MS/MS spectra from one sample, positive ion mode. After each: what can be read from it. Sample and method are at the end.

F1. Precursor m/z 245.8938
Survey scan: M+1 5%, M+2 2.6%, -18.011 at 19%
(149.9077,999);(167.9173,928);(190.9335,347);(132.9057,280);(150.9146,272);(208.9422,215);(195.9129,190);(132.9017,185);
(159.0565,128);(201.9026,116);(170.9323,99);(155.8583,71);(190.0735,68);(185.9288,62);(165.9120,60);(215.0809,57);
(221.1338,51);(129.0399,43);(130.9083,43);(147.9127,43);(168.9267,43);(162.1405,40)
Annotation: Reads as inorganic or metal-containing ion. Estimated probability 0.80. tR 153 s. Energy setting: 15.

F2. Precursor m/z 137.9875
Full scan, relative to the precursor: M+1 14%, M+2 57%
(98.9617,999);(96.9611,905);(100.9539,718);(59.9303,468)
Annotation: Reads as inorganic or metal-containing ion. This scan alone may not settle the call. Estimated probability 0.78. tR 137 s. Energy setting: 15.

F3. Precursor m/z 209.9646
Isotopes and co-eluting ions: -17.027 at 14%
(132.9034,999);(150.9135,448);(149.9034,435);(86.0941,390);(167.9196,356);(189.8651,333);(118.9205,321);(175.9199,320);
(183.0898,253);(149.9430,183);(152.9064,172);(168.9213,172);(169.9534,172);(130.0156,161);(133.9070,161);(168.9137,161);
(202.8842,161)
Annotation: Reads as inorganic or metal-containing ion. This scan alone may not settle the call. Estimated probability 0.75. tR 99 s. Energy setting: 15.

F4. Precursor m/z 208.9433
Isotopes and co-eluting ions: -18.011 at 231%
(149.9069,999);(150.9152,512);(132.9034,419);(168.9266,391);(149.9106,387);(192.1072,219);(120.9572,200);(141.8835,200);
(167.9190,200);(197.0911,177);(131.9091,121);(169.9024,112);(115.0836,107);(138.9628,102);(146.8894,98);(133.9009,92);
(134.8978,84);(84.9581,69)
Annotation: Reads as inorganic or metal-containing ion. This scan alone may not settle the call. Estimated probability 0.78. tR 147 s. Energy setting: 15.

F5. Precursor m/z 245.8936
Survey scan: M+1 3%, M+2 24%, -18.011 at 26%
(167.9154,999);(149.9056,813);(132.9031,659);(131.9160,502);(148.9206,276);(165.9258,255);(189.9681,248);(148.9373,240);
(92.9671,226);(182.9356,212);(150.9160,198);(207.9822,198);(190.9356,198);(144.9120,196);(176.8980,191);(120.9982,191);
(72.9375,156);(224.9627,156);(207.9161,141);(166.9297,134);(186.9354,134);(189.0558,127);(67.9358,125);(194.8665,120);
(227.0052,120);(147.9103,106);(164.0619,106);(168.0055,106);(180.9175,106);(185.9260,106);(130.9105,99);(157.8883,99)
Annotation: Reads as inorganic or metal-containing ion. This scan alone may not settle the call. Estimated probability 0.77. tR 125 s. Energy setting: 15.

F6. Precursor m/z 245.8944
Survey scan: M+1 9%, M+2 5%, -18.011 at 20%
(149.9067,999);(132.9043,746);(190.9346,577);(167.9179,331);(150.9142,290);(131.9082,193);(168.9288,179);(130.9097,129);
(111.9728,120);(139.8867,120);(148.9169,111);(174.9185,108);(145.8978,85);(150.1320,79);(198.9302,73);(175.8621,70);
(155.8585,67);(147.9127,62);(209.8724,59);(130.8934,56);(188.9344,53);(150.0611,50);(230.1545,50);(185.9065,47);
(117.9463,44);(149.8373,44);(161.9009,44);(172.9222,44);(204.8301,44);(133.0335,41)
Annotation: Reads as inorganic or metal-containing ion. Estimated probability 0.80. tR 145 s. Energy setting: 15.

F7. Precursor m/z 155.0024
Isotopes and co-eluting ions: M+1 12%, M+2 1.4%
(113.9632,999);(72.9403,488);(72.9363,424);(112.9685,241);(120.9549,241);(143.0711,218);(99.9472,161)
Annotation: Reads as inorganic or metal-containing ion. Estimated probability 0.80. tR 113 s. Energy setting: 15.

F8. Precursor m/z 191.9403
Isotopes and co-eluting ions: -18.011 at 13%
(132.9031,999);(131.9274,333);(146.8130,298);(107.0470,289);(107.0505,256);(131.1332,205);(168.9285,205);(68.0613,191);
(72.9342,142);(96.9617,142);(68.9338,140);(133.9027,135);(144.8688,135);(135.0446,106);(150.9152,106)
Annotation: Reads as inorganic or metal-containing ion. This scan alone may not settle the call. Estimated probability 0.77. tR 88 s. Energy setting: 15.

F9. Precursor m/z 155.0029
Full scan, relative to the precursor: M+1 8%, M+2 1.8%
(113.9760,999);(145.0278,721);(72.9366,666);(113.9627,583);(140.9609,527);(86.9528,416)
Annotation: Reads as inorganic or metal-containing ion. This scan alone may not settle the call. Estimated probability 0.78. tR 98 s. Energy setting: 15.

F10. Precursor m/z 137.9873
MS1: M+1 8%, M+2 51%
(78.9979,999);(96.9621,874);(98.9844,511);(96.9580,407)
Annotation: Reads as inorganic or metal-containing ion. This scan alone may not settle the call. Estimated probability 0.78. tR 89 s. Energy setting: 15.

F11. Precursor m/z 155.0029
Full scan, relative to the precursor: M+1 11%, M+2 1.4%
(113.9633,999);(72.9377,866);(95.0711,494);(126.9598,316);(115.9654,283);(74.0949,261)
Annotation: Reads as inorganic or metal-containing ion. This scan alone may not settle the call. Estimated probability 0.78. tR 121 s. Energy setting: 15.

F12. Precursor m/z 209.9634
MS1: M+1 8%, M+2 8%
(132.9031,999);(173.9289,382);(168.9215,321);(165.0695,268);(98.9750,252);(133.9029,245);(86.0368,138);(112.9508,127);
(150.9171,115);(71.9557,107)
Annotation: Reads as inorganic or metal-containing ion. This scan alone may not settle the call. Estimated probability 0.78. tR 92 s. Energy setting: 15.

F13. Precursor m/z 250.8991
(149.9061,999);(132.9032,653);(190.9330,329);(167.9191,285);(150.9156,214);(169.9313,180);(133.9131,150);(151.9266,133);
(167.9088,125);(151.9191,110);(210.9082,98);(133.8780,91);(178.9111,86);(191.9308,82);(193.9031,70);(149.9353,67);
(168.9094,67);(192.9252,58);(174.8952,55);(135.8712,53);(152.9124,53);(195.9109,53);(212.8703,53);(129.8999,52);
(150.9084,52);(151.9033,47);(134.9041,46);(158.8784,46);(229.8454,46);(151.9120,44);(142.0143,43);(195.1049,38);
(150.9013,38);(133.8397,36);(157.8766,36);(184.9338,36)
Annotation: Reads as inorganic or metal-containing ion. Estimated probability 0.80. tR 149 s. Energy setting: 15.

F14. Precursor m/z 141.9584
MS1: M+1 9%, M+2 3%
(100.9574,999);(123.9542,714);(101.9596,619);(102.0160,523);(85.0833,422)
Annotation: Reads as inorganic or metal-containing ion. This scan alone may not settle the call. Estimated probability 0.78. tR 88 s. Energy setting: 15.

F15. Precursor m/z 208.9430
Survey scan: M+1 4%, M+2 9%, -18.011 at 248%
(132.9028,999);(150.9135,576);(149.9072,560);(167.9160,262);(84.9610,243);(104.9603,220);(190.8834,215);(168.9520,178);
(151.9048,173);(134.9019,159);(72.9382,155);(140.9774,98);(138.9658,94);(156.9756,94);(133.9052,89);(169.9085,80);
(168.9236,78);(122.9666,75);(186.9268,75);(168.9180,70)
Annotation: Reads as inorganic or metal-containing ion. Estimated probability 0.80. tR 134 s. Energy setting: 15.

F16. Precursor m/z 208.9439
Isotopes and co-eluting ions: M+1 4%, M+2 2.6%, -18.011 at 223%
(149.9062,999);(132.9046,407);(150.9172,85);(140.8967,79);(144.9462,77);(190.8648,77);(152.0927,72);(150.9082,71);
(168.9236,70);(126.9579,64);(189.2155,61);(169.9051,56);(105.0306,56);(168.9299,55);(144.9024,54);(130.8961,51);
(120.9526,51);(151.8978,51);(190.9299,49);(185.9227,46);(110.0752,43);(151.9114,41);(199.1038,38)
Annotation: Reads as inorganic or metal-containing ion. Estimated probability 0.80. tR 139 s. Energy setting: 15.

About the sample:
Mass spectrometer: Waters SYNAPT G2-S
